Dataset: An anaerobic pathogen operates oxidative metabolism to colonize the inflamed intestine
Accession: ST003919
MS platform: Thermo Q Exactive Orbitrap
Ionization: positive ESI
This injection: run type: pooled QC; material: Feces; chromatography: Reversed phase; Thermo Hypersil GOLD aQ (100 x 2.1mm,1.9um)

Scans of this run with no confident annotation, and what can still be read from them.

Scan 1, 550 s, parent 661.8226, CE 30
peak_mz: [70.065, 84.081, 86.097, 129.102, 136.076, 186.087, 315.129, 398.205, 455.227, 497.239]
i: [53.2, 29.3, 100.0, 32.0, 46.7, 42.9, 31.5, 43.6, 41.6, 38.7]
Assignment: Fragments with one fitting formula: 136.076 C8H10NO+, 129.102 C6H13N2O+, 86.097 C5H12N+, 84.081 C5H10N+, 70.065 C4H8N+. The spectrum may be mixed.

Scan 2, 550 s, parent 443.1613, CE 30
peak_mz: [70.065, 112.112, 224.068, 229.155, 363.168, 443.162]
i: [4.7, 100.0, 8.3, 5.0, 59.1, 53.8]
assignment: ["C4H8N+", "C7H14N+", "C7H15NO5P+", "C11H21N2O3+", "C15H28N2O6P+ (loss of CH4O2S)", "C16H32N2O8PS+ precursor"]
Assignment: Best ion formula, uncertain: C16H32N2O8PS+. The call may need more than this one scan. Estimated probability 0.75.

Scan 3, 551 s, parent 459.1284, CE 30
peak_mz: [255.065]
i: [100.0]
assignment: ["C15H11O4+"]
Assignment: Best ion formula, uncertain: C23H23O10+. Estimated probability 0.78.
